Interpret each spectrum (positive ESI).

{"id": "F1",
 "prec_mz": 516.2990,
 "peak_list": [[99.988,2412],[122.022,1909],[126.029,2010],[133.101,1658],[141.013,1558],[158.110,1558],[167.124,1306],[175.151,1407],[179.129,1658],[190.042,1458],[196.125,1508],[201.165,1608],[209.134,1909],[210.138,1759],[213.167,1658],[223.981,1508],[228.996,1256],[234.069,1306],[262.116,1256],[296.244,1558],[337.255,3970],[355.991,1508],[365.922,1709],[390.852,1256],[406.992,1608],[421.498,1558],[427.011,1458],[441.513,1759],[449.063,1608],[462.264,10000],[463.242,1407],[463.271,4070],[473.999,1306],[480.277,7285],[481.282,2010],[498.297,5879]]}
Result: The ion is C26H46NO7S+. Elutes at 6.0 min.

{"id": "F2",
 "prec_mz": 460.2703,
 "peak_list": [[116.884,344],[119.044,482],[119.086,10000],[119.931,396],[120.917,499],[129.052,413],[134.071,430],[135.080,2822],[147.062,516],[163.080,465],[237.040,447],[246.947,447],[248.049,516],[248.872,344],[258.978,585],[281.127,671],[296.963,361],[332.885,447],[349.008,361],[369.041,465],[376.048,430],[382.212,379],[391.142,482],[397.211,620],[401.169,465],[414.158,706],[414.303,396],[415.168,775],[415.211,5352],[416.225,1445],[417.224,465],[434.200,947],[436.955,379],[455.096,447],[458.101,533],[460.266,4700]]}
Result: Precursor loses C2H7N to 415.211. Elutes at 7.5 min.

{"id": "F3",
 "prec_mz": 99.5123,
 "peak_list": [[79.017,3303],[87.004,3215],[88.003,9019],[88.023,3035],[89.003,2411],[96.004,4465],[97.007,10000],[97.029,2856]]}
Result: Unknown. Elutes at 7.7 min.

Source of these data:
Instrument: maXis
This injection: run type: pooled QC
Study: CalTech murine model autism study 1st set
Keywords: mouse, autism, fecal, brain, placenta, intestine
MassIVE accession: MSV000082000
